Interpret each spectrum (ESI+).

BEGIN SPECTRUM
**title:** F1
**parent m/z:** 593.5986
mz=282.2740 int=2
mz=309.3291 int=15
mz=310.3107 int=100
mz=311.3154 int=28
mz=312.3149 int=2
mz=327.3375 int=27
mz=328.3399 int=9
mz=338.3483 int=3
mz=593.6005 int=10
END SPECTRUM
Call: [M+H]+ of C38H76N2O2; probably CCCCCCCCCCCCCCCCCC(=O)NCCNC(=O)CCCCCCCCCCCCCCCCC or a near isomer. Class: Fatty Acyls. (p = 0.75). It comes off at 685 s.
Possible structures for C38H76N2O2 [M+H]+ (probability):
CCCCCCCCCCCCCCCCCC(=O)NCCNC(=O)CCCCCCCCCCCCCCCCC 75%
none of these 25%
Peak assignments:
310.3107 = C20H40NO+
327.3375 = C20H43N2O+
593.6005 = precursor

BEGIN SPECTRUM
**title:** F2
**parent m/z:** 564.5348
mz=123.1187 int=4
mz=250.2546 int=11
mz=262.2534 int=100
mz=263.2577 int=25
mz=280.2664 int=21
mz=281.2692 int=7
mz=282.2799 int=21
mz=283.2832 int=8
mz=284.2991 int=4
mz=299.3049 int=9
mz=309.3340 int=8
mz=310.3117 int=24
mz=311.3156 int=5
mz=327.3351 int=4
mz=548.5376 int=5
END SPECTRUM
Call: Tentatively the lipid Cer 36:2;O2 (C36H69NO3, [M+H]+). This scan alone may not settle the call. (p = 0.53). It comes off at 693 s.
Peak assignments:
250.2546 = C17H32N+
262.2534 = C18H32N+
282.2799 = C18H36NO+
310.3117 = C20H40NO+

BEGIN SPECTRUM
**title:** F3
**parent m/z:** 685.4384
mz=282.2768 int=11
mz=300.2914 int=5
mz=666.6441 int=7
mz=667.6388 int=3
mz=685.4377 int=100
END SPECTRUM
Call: The ion is C42H63NaO4P+. This ion alone may not settle the call. It comes off at 703 s.

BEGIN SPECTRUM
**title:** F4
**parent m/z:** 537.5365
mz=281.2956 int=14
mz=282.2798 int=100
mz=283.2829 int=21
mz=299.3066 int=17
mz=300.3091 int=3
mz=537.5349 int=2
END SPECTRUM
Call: [M+H]+ of C34H68N2O2; a weak lead is N-[2-(hexadecanoylamino)ethyl]hexadecanamide, CCCCCCCCCCCCCCCC(=O)NCCNC(=O)CCCCCCCCCCCCCCC or something close to it. Class: Fatty Acyls. (p = 0.68). It comes off at 711 s.
Possible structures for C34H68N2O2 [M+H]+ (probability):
N-[2-(hexadecanoylamino)ethyl]hexadecanamide, CCCCCCCCCCCCCCCC(=O)NCCNC(=O)CCCCCCCCCCCCCCC 68%
none of these 32%
Peak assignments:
281.2956 = C18H37N2+
282.2798 = C18H36NO+
299.3066 = C18H39N2O+
537.5349 = precursor

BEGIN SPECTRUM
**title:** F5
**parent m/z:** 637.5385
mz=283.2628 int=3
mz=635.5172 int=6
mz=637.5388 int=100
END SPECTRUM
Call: Ion formula probably C37H74NaO6+. This ion alone may not settle the call. It comes off at 731 s.

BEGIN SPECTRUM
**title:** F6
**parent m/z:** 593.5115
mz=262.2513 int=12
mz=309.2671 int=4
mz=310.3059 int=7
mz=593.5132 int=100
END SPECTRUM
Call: The ion is C35H70NaO5+. This ion alone may not settle the call. It comes off at 741 s.

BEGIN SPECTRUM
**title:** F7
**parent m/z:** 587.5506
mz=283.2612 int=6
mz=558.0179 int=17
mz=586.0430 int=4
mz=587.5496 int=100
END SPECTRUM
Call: The ion is C36H72N2NaO2+. This ion alone may not settle the call. It comes off at 770 s.

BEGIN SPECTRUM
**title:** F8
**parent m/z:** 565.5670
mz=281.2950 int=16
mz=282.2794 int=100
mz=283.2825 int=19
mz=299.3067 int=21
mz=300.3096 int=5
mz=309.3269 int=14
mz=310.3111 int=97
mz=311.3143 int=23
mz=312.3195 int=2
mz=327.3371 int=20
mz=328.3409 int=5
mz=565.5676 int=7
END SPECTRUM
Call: [M+H]+ of C36H72N2O2; probably N-[2-(hexadecanoylamino)ethyl]octadecanamide, CCCCCCCCCCCCCCCCCC(=O)NCCNC(=O)CCCCCCCCCCCCCCC or a near isomer. Class: Fatty Acyls. (p = 0.73). It comes off at 772 s.
Possible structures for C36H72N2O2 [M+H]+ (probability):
N-[2-(hexadecanoylamino)ethyl]octadecanamide, CCCCCCCCCCCCCCCCCC(=O)NCCNC(=O)CCCCCCCCCCCCCCC 73%
none of these 27%
Peak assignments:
281.2950 = C18H37N2+
282.2794 = C18H36NO+
299.3067 = C18H39N2O+
309.3269 = C20H41N2+
310.3111 = C20H40NO+
327.3371 = C20H43N2O+
565.5676 = precursor

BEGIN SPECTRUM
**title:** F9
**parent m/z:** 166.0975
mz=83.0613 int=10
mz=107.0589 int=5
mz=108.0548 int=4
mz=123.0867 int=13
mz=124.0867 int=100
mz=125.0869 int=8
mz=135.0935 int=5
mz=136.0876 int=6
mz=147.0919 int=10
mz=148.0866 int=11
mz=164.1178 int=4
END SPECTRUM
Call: Likely formula C8H11N3O ([M+H]+, ion C8H12N3O+). (p = 0.87). It comes off at 788 s.
Peak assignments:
83.0613 = C4H7N2+ loss of C4H5NO
108.0548 = C5H6N3+ loss of C3H6O
124.0867 = C6H10N3+ loss of C2H2O
136.0876 = C7H10N3+ loss of CH2O
148.0866 = C8H10N3+ loss of H2O

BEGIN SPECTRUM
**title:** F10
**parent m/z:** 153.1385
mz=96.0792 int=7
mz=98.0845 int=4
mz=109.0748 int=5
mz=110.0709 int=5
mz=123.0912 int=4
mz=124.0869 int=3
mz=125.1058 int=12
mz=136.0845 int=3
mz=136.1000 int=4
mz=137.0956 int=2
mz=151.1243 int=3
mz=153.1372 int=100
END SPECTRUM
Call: The ion is C9H17N2+. This scan alone may not settle the call. It comes off at 790 s.

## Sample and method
Organism: Homo sapiens
MS platform: maXis
Preparation in this study: Standard methanol extraction of feces; C18 reversed-phase UHPLC; Bruker maXis Impact Q-TOF, positive mode LC-MS/MS.
Study design: Untargeted LC-MS/MS metabolomics of human fecal samples extracted with methanol.
Method: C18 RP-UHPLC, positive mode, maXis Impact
Extract: methanol
Material: feces
Study: DDW fecal samples
